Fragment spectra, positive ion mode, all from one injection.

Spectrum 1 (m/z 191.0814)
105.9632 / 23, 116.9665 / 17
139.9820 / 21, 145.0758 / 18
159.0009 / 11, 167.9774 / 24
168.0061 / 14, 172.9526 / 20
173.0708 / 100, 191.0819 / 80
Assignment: Ion C10H11N2O2+, likely [M+H]+ of C10H10N2O2; structure open. RT 59 s.

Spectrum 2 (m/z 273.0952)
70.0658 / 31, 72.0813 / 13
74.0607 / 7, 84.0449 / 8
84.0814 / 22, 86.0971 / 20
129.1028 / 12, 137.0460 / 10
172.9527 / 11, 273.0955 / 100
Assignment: Ion formula probably C11H14N4NaO3+. This ion alone may not settle the call. RT 61 s.
Annotated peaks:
  70.0658: C4H8N+
  72.0813: C4H10N+
  74.0607: C3H8NO+
  84.0449: C4H6NO+
  84.0814: C5H10N+
  86.0971: C5H12N+
  137.0460: C5H5N4O+
  273.0955: C11H14N4NaO3+ (precursor)

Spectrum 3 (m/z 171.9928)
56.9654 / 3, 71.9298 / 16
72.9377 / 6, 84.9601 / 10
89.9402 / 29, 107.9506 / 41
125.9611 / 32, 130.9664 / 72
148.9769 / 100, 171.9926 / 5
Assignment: Likely inorganic or metal-containing ion. RT 67 s.

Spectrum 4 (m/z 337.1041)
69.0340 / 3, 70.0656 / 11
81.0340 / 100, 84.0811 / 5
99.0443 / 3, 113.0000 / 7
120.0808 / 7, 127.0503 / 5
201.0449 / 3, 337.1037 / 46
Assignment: Low-mass fragments fit 120.0808 C8H10N+, 84.0811 C5H10N+, 81.0340 C5H5O+, 70.0656 C4H8N+. No formula scored well. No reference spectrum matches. RT 51 s.

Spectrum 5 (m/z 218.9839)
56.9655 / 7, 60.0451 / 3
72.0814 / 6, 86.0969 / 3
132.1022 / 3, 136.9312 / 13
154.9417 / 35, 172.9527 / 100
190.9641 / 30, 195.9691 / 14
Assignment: Likely inorganic or metal-containing ion. RT 60 s.

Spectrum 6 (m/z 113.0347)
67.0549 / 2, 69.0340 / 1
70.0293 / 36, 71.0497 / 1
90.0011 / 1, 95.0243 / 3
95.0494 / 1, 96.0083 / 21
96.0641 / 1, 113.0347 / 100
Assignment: [M+H]+ of C4H4N2O2; best candidate, uncertain: Uracil, O=c1cc[nH]c(=O)[nH]1. Class: Diazines. RT 54 s.
Annotated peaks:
  70.0293: C3H4NO+
  95.0243: C4H3N2O+
  96.0083: C4H2NO2+
  113.0347: C4H5N2O2+ (precursor)
Ranked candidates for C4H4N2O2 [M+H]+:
  Uracil, O=c1cc[nH]c(=O)[nH]1 (0.66)
  none of these (0.34)

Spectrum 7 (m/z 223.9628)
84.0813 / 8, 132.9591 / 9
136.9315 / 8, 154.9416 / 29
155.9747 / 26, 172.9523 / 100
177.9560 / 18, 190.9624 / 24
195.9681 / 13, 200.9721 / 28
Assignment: Likely inorganic or metal-containing ion. RT 58 s.

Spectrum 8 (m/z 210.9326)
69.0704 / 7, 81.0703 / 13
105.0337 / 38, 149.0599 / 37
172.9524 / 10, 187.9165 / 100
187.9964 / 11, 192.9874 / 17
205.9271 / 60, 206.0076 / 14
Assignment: No formula scored well. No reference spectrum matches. RT 46 s.

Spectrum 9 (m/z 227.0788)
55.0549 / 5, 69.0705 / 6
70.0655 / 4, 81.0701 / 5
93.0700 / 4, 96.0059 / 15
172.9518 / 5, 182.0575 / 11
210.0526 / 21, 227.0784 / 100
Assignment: Likely Tryptophan, NC(Cc1c[nH]c2ccccc12)C(=O)O (C11H12N2O2, [M+Na]+). RT 66 s.
Annotated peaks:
  55.0549: C4H7+
  69.0705: C5H9+
  70.0655: C4H8N+
  81.0701: C6H9+
  93.0700: C7H9+
  96.0059: C2H3NNaO2+
  182.0575: C10H9NNaO+
  210.0526: C11H9NNaO2+
  227.0784: C11H12N2NaO2+ (precursor)
Ranked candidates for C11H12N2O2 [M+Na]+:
  Tryptophan, NC(Cc1c[nH]c2ccccc12)C(=O)O (0.79)
  none of these (0.21)

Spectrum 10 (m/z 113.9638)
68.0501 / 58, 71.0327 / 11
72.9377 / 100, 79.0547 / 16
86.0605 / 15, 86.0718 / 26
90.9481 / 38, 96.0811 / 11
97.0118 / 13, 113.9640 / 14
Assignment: Likely iron adduct ion: FeC2H4NO+. RT 58 s.

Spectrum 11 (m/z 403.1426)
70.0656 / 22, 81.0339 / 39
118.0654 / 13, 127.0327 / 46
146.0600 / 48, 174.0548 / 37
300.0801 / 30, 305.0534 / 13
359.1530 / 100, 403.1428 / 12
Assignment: Ranked ion formulas (unconfirmed): C19H23N4O4S+ (87% of fragment height). The first would be C19H22N4O4S as [M+H]+. Under C19H23N4O4S+: fragment formulas: 359.1530 C18H23N4O2S+, 300.0801 C15H14N3O2S+, 174.0548 C10H8NO2+, 146.0600 C9H8NO+, 127.0327 C5H7N2S+, 118.0654 C8H8N+, 81.0339 C5H5O+, 70.0656 C4H8N+. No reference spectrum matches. RT 63 s.

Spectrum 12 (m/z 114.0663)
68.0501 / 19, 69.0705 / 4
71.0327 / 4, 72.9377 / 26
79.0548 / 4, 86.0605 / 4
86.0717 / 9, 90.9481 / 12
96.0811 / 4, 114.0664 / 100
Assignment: Ion formula probably C4H8N3O+. RT 52 s.

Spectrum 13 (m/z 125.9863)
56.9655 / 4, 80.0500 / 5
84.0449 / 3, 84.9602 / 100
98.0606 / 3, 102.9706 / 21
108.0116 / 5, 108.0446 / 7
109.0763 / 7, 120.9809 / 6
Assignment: Likely calcium adduct ion: CaC3H4NO2+. RT 64 s.

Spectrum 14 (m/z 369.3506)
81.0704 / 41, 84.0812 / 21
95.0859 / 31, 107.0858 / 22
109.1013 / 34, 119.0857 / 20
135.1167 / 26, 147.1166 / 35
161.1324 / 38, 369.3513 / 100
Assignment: Low-mass fragments fit 161.1324 C12H17+, 147.1166 C11H15+, 135.1167 C10H15+, 119.0857 C9H11+, 109.1013 C8H13+, 107.0858 C8H11+, 95.0859 C7H11+, 84.0812 C5H10N+, 81.0704 C6H9+. No formula scored well. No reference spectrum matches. RT 48 s.

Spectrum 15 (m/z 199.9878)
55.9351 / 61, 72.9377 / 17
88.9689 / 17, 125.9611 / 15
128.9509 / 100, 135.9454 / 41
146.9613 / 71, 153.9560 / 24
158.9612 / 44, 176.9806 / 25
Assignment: Likely inorganic or metal-containing ion. RT 51 s.

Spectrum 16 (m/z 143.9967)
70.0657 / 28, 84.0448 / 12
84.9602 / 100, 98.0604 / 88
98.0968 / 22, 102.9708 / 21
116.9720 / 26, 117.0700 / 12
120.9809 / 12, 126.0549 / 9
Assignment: Likely calcium adduct ion: CaC4H5N2Na+. A better scan would help confirm this. RT 60 s.

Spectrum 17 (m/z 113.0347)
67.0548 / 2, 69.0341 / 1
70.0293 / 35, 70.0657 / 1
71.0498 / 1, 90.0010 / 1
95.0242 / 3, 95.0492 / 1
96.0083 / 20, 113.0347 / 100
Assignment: [M+H]+ of C4H4N2O2; best candidate, uncertain: Uracil, O=c1cc[nH]c(=O)[nH]1. Class: Diazines. RT 65 s.
Annotated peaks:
  70.0293: C3H4NO+
  95.0242: C4H3N2O+
  96.0083: C4H2NO2+
  113.0347: C4H5N2O2+ (precursor)
Ranked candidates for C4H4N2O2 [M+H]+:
  Uracil, O=c1cc[nH]c(=O)[nH]1 (0.66)
  none of these (0.34)

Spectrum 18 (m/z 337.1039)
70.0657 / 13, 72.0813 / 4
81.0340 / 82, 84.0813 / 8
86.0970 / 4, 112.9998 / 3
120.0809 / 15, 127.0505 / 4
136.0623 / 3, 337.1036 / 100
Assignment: Low-mass fragments fit 120.0809 C8H10N+, 84.0813 C5H10N+, 81.0340 C5H5O+, 70.0657 C4H8N+. No formula scored well. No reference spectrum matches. RT 62 s.

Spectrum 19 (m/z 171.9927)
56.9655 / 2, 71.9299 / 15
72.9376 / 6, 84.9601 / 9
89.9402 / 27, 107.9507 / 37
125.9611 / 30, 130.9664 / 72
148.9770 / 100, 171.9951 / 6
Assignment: Likely inorganic or metal-containing ion. RT 56 s.

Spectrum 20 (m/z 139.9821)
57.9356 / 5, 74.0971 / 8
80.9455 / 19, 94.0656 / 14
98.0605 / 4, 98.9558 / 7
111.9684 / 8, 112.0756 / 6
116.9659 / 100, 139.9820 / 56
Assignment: Likely inorganic or metal-containing ion. RT 65 s.

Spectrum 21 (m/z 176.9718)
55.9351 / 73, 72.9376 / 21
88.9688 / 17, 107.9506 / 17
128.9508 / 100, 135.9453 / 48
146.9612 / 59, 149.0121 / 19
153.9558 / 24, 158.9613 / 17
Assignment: Likely inorganic or metal-containing ion. RT 55 s.

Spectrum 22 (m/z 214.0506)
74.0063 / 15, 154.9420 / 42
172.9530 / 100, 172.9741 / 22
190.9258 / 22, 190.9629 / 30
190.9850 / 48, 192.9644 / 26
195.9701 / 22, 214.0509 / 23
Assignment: The ion is C7H13NNaO3S+. This ion alone may not settle the call. Much of the strong signal is not assigned to this ion. RT 62 s.

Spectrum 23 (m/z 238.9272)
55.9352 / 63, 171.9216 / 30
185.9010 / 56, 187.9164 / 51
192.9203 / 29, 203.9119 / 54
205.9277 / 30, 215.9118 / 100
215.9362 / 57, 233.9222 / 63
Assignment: Likely inorganic or metal-containing ion. RT 44 s.

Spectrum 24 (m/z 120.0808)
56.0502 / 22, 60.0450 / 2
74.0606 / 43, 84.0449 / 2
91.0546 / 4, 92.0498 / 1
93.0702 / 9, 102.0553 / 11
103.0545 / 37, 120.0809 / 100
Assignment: The ion is C8H10N+. RT 69 s.
Annotated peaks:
  56.0502: C3H6N+
  91.0546: C7H7+
  93.0702: C7H9+
  103.0545: C8H7+
  120.0809: C8H10N+ (precursor)

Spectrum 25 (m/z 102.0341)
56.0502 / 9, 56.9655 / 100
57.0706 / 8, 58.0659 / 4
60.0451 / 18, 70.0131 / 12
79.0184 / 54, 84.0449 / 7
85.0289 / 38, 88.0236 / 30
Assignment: No formula scored well. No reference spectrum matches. RT 56 s.

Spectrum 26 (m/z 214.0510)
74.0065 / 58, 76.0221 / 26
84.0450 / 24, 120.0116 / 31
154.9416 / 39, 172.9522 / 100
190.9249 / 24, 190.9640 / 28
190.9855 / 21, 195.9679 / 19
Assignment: No formula scored well. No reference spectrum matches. RT 48 s.

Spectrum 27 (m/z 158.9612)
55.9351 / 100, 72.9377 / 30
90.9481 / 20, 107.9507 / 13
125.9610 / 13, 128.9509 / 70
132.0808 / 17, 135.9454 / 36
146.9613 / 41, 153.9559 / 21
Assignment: Likely inorganic or metal-containing ion. RT 72 s.

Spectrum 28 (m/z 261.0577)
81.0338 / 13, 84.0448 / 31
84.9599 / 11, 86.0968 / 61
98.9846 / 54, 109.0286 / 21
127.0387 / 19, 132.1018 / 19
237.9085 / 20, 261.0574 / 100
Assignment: Low-mass fragments fit 81.0338 C5H5O+. No formula scored well. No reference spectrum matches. RT 69 s.

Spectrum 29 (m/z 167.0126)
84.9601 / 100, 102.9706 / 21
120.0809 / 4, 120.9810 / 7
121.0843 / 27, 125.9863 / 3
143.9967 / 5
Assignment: Likely inorganic or metal-containing ion. A better scan would help confirm this. RT 68 s.

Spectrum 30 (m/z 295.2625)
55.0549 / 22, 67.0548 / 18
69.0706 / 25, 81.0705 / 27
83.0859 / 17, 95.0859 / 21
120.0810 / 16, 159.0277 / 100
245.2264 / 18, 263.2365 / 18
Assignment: Mass differences fit CH4O to 263.2365. Low-mass fragments fit 95.0859 C7H11+, 83.0859 C6H11+, 81.0705 C6H9+, 69.0706 C5H9+, 67.0548 C5H7+, 55.0549 C4H7+. No formula scored well. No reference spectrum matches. RT 61 s.

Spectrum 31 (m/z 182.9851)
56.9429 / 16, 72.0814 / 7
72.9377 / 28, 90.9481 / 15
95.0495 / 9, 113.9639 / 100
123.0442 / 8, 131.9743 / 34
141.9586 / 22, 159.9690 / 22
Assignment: Likely inorganic or metal-containing ion. RT 57 s.

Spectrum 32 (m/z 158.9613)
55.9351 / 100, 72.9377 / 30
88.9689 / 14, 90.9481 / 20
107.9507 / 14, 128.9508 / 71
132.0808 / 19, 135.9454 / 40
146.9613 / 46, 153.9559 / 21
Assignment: Likely inorganic or metal-containing ion. RT 51 s.

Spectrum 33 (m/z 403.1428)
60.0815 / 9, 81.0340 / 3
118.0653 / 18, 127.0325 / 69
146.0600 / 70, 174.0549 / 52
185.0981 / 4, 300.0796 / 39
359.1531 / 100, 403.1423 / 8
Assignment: Ranked ion formulas (unconfirmed): C19H23N4O4S+ (100% of fragment height). The first would be C19H22N4O4S as [M+H]+. Under C19H23N4O4S+: fragment formulas: 359.1531 C18H23N4O2S+, 300.0796 C15H14N3O2S+, 174.0549 C10H8NO2+, 146.0600 C9H8NO+, 127.0325 C5H7N2S+, 118.0653 C8H8N+, 60.0815 C3H10N+. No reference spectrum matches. RT 51 s.

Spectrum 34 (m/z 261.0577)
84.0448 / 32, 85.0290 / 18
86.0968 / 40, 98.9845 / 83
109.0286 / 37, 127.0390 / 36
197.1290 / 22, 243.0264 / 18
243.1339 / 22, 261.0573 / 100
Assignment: Low-mass fragments fit 85.0290 C4H5O2+. No formula scored well. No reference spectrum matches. RT 51 s.

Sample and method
Source: Golden Syrian hamster
MS platform: Q Exactive Plus
Preparation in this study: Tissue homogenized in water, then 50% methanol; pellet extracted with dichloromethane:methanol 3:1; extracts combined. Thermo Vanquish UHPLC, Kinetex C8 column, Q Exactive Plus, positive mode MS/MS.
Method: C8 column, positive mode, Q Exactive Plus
Health: uninfected
Material: spleen
Treatment: antibiotics
Dataset: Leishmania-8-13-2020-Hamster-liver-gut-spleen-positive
